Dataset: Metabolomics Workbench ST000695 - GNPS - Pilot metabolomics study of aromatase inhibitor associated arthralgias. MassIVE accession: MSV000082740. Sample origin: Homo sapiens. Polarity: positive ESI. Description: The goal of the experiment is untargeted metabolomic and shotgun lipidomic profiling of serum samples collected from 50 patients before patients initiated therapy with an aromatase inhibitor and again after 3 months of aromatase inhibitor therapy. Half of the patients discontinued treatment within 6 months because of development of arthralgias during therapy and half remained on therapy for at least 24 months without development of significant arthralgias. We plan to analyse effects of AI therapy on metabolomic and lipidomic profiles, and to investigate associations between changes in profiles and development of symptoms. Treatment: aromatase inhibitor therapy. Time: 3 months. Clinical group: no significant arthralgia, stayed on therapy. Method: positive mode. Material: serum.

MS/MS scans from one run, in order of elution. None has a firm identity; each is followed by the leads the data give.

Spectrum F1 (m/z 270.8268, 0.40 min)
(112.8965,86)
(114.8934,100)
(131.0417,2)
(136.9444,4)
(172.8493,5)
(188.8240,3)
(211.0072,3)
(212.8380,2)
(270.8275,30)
Reads as inorganic or metal-containing ion. Confidence 0.80.

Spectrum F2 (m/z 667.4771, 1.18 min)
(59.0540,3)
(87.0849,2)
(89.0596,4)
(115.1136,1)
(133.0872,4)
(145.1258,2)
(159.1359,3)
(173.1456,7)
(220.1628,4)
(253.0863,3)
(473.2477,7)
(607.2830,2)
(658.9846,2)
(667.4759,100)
Fragments with one fitting formula: 133.0872 C6H13O3+, 89.0596 C4H9O2+. Often a marker: 133.0872 (polyethylene glycol unit), 89.0596 (polyethylene glycol unit); isomers are possible.

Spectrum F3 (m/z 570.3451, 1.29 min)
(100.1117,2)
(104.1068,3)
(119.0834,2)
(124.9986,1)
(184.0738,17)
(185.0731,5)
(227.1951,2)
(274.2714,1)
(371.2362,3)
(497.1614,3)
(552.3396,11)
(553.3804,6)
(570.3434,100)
Losses from the precursor: H2O to 552.3396. Fragments with one fitting formula: 104.1068 C5H14NO+, 100.1117 C6H14N+. Often a marker: 104.1068 (choline); isomers are possible.

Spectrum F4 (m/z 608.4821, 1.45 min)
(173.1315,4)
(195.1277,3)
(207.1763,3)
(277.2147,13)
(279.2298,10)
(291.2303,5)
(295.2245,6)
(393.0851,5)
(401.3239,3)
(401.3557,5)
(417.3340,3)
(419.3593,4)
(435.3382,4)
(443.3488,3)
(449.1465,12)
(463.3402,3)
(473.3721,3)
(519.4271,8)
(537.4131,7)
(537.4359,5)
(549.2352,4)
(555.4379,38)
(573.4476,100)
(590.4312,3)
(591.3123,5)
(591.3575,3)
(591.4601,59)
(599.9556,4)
Losses from the precursor: NH3 to 591.4601, H2O + NH3 to 573.4476.

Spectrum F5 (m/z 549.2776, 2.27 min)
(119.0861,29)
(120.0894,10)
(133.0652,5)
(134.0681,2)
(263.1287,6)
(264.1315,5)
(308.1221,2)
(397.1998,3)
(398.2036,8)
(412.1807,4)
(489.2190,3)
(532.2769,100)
Fragments with one fitting formula: 119.0861 C9H11+. Ranked ion formulas (unconfirmed): C28H41N2O9+ 0.08.

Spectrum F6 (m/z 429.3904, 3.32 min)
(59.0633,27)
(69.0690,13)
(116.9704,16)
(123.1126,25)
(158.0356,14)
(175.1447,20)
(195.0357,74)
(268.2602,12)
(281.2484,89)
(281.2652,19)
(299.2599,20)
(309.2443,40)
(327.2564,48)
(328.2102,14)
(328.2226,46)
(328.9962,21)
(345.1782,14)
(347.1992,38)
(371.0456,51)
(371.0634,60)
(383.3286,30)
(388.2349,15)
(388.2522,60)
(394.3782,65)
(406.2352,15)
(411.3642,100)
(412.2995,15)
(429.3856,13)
Fragments with one fitting formula: 69.0690 C5H9+.

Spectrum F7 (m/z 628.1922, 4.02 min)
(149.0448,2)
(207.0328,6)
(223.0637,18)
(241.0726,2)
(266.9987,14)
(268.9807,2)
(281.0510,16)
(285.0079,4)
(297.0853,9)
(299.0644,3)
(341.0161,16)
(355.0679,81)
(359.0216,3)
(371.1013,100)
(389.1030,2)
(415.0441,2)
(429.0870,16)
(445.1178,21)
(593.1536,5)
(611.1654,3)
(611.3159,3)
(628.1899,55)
Ranked ion formulas (unconfirmed): C30H34N3O10S+ 0.11.

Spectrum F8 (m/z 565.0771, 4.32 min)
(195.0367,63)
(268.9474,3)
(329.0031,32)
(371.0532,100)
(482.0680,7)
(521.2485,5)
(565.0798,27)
Ranked ion formulas (unconfirmed): C16H27N2O16P2+ 0.13.

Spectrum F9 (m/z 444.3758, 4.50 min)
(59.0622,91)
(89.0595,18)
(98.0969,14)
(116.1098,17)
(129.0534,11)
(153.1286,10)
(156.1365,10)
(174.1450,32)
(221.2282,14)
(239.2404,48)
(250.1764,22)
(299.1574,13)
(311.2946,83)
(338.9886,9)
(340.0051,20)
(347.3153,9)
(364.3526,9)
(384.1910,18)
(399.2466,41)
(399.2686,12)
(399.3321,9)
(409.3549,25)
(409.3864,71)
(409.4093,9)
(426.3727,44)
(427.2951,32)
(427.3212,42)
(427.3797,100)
Fragments with one fitting formula: 153.1286 C10H17O+, 98.0969 C6H12N+, 89.0595 C4H9O2+. Often a marker: 89.0595 (polyethylene glycol unit); isomers are possible.

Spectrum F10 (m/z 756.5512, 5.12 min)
(136.1131,1) (C9H14N+)
(145.1000,2)
(149.1318,2) (C11H17+)
(184.0757,13) (C12H10NO+)
(187.1426,2)
(205.1909,1)
(217.2005,1)
(243.2116,1) (C18H27+)
(257.2201,1)
(327.2930,1)
(327.3109,1)
(545.5052,14) (C33H70O3P+)
(562.5324,3)
(573.4600,3)
(636.4083,1)
(639.4560,1) (C40H64O4P+ loss of C2H15NO4)
(694.2774,1)
(697.4366,9)
(698.5247,5) (C40H75O7P+•)
(715.3547,2)
(715.3735,1)
(739.5078,1)
(739.5481,2) (C42H78NO7P+•)
(756.5500,100) (precursor)
Tentative composition C42H79NO8P+. Confidence 0.80.

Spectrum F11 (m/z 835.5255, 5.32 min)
(184.0729,21) (C9H12O4+•)
(184.0832,4)
(195.0443,4)
(219.1728,7)
(265.2728,7)
(475.4725,7)
(492.4749,9)
(493.4774,26) (C36H61+)
(575.4957,78)
(641.5715,6) (C39H77O6+ loss of C4H3O7P)
(655.5311,7)
(664.4539,5)
(713.4930,7) (C36H74O11P+ loss of C7H6O2)
(713.5104,4) (C40H74O8P+ loss of C3H6O5)
(723.5456,14) (C42H75O9+ loss of CH5O4P)
(724.5472,7)
(773.4498,4)
(773.5165,12)
(775.4803,100) (C40H72O12P+ loss of C3H8O)
(776.4810,6)
(776.5851,4)
(777.5007,14)
(777.5899,16)
(783.4357,4)
(786.4874,6)
(799.5100,6) (C43H76O11P+ loss of 2 H2O)
(799.5386,6)
(817.5870,40)
Tentative composition C43H80O13P+. Another ion of the same compound would help confirm this. Confidence 0.64.

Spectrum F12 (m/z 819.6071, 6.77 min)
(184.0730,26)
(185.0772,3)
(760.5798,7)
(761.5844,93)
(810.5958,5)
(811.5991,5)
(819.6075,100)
Probably PC O-40:7, C48H84NO7P, as [M+H]+. The selected precursor is its M+1 isotope peak. Confidence 0.90.

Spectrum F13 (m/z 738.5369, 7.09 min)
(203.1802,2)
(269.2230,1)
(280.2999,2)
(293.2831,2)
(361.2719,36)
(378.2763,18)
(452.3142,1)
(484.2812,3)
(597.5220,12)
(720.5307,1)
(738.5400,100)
Ion formula C42H77NO7P+; adduct and structure open.

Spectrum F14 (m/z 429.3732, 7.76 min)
(95.0844,2)
(137.0961,1) (C9H13O+)
(149.0956,3) (C10H13O+)
(163.1080,3)
(165.0905,30) (C10H13O2+)
(177.0862,2)
(185.1244,1)
(195.0369,3)
(203.1458,1)
(233.1467,6)
(243.1705,1)
(247.1747,1)
(261.2473,2)
(268.2719,3)
(275.1930,2)
(289.2245,4)
(317.2532,7)
(373.2987,3)
(383.3214,5)
(401.3432,2) (C27H45O2+ loss of C2H4)
(429.3703,100) (precursor)
Tentative composition C29H49O2+. Likely class: Prenol lipids. A better scan would help confirm this. Confidence 0.90.
Candidates for C29H48O2 [M+H]+, with the chance of each: 21% Cc1c(C)c2c(c(C)c1O)CCC(C)(C=CCC(C)CCCC(C)CCCC(C)C)O2; 79% not listed

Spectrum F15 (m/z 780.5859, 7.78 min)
(146.9834,2)
(184.0740,15) (C5H15NO4P+)
(294.3120,2)
(307.2985,4)
(388.0530,2)
(389.3031,100)
(392.2863,47)
(512.3015,7)
(512.3203,3)
(575.5032,4)
(597.4866,12)
(639.5627,39)
(721.4706,11)
(721.5082,3)
(762.5529,3)
(778.0593,4)
Ion formula C45H83NO7P+; adduct and structure open. Confidence 1.00.
